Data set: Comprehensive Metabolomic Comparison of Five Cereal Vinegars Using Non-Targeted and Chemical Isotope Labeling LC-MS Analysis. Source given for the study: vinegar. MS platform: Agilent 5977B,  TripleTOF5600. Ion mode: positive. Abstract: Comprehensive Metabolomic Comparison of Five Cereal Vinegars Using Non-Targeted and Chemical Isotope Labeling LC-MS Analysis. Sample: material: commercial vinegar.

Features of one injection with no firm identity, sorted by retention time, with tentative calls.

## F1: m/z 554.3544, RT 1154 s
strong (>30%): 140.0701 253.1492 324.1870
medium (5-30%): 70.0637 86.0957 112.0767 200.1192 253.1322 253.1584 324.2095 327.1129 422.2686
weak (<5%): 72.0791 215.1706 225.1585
Fragments with one fitting formula: 112.0767 C6H10NO+, 86.0957 C5H12N+. Often a marker: 86.0957 (leucine or isoleucine immonium); isomers are possible. No confident formula. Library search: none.

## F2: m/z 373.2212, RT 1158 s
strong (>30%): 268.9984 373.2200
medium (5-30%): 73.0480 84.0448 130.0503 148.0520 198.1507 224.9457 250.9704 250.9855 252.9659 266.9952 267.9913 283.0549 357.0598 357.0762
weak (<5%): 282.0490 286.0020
Fragments with one fitting formula: 130.0503 C5H8NO3+, 84.0448 C4H6NO+. Often a marker: 84.0448 (glutamate or glutamine fragment); isomers are possible. No confident formula. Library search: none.

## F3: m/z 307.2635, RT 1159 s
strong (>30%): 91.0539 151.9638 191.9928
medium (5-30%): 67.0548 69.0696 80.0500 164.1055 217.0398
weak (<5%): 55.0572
Fragments with one fitting formula: 91.0539 C7H7+, 80.0500 C5H6N+, 67.0548 C5H7+. Often a marker: 91.0539 (benzyl or tropylium); isomers are possible. No confident formula. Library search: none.

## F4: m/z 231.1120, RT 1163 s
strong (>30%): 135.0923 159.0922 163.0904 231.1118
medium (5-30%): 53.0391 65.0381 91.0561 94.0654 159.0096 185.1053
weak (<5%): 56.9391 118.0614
Tentative composition C13H15N2O2+. This spectrum alone may not be enough to confirm it. Confidence 0.58.

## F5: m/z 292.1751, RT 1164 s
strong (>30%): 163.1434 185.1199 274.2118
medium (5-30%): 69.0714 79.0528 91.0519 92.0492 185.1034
Fragments with one fitting formula: 163.1434 C7H19N2O2+, 92.0492 C6H6N+. No confident formula. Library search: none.

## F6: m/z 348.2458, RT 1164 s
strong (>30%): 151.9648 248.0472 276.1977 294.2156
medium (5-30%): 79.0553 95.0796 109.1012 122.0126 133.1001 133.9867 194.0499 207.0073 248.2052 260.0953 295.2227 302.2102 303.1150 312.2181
Precursor loses 3 H2O to 294.2156. Fragments with one fitting formula: 109.1012 C8H13+, 79.0553 C6H7+. No confident formula. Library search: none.

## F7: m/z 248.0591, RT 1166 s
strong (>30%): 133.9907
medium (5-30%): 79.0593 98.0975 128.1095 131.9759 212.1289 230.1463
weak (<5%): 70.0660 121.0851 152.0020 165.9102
Fragments with one fitting formula: 98.0975 C6H12N+. Formula candidates: C9H14NO5S+ (score 0.26, explains 62%). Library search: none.

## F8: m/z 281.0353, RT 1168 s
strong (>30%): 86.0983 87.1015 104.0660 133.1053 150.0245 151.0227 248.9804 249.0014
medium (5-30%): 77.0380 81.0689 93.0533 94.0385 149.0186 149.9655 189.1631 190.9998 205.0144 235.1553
No confident formula. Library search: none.

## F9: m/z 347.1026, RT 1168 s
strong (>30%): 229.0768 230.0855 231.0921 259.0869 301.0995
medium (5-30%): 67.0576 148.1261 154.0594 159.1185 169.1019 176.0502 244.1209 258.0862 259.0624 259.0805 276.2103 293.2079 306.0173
Precursor loses CH2O2 to 301.0995. Tentative composition C20H15N2O4+. Confidence 0.59.

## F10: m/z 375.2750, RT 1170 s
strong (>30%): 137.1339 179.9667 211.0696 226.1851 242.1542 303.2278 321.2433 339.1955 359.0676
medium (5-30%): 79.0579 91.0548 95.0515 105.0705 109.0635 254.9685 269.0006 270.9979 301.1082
Precursor loses 3 H2O to 321.2433. Fragments with one fitting formula: 105.0705 C8H9+, 91.0548 C7H7+. No confident formula. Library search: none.

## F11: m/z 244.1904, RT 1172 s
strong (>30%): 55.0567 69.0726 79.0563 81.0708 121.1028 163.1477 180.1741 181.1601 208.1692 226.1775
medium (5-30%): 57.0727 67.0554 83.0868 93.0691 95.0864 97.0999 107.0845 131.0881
Precursor loses 2 H2O to 208.1692, CH2O2 + H2O to 180.1741. Composition C13H26NO3+; not identified further. A better scan would help confirm this. Confidence 0.97.
Candidates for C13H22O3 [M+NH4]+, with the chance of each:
- 2-(7-hydroxy-6-methyloctyl)-2H-furan-5-one, CC(O)C(C)CCCCCC1C=CC(=O)O1 (12%)
- not listed (88%)

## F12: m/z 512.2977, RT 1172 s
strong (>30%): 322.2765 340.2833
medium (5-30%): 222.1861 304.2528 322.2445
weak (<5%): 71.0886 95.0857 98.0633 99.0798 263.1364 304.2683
Formula candidates: C23H47NO9P+ (score 0.40, explains 87%). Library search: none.

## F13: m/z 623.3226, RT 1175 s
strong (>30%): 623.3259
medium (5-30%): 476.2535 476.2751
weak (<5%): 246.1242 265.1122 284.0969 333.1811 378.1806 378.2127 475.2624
Likely formula C14H24N2O5 ([2M+Na]+, ion C28H48N4NaO10+). This ion alone may not settle the call. Confidence 0.76.

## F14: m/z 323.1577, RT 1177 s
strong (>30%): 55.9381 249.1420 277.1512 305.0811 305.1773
Composition C14H24N2NaO5+; not identified further. This ion alone may not settle the call.

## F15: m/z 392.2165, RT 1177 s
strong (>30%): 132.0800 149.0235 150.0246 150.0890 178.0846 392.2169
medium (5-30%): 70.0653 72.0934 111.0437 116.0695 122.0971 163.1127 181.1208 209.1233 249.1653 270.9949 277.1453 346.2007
Fragments with one fitting formula: 163.1127 C11H15O+, 122.0971 C8H12N+, 70.0653 C4H8N+. No confident formula. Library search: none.

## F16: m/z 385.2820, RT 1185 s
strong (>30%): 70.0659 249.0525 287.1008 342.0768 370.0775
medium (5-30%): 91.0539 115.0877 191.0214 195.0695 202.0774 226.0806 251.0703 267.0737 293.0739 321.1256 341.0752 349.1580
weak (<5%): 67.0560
Fragments with one fitting formula: 115.0877 C5H11N2O+, 91.0539 C7H7+, 70.0659 C4H8N+. Often a marker: 70.0659 (proline immonium); isomers are possible. No confident formula. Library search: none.

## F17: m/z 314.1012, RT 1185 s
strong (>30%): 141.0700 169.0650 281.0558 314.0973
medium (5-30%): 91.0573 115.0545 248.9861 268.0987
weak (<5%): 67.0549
Fragments with one fitting formula: 141.0700 C11H9+, 115.0545 C9H7+. No confident formula. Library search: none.

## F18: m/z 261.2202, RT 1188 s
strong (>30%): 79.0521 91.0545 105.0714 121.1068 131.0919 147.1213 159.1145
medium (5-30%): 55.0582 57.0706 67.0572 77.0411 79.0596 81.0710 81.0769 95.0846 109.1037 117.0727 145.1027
Fragments with one fitting formula: 91.0545 C7H7+, 81.0710 C6H9+, 57.0706 C4H9+. Often a marker: 91.0545 (benzyl or tropylium); isomers are possible. No confident formula. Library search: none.

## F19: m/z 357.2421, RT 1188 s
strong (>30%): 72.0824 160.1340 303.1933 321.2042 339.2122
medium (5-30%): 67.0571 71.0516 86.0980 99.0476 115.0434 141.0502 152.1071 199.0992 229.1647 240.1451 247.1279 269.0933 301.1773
No confident formula. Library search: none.

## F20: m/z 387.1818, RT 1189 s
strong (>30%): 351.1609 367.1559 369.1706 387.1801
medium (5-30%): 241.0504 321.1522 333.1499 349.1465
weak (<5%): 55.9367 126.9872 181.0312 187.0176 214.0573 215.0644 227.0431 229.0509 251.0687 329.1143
Precursor loses H2O to 369.1706, 2 H2O to 351.1609, 3 H2O to 333.1499. No confident formula. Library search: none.

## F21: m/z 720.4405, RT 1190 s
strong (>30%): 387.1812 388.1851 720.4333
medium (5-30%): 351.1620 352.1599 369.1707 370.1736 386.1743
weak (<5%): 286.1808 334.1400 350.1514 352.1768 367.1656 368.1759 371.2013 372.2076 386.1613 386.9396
Formula candidates: C36H67NO11P+ (score 0.12, explains 97%). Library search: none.

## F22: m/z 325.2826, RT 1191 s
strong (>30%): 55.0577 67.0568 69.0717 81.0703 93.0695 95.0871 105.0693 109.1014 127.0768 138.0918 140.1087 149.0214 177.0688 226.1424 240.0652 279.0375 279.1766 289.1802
Fragments with one fitting formula: 109.1014 C8H13+, 93.0695 C7H9+, 81.0703 C6H9+. No confident formula. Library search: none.

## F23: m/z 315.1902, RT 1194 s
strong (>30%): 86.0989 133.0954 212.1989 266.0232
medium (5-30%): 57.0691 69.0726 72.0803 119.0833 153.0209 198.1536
Tentative composition C18H28NaO3+. This ion alone may not settle the call. Much of the strong signal is not assigned to this ion.

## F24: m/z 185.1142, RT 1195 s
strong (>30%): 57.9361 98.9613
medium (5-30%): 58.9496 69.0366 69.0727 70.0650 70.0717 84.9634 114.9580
Likely inorganic or metal-containing ion. Confidence 0.80.

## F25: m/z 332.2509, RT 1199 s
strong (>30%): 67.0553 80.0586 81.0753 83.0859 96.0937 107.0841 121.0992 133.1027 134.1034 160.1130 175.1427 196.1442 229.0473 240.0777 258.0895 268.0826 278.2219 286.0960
Fragments with one fitting formula: 83.0859 C6H11+, 67.0553 C5H7+. No confident formula. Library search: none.
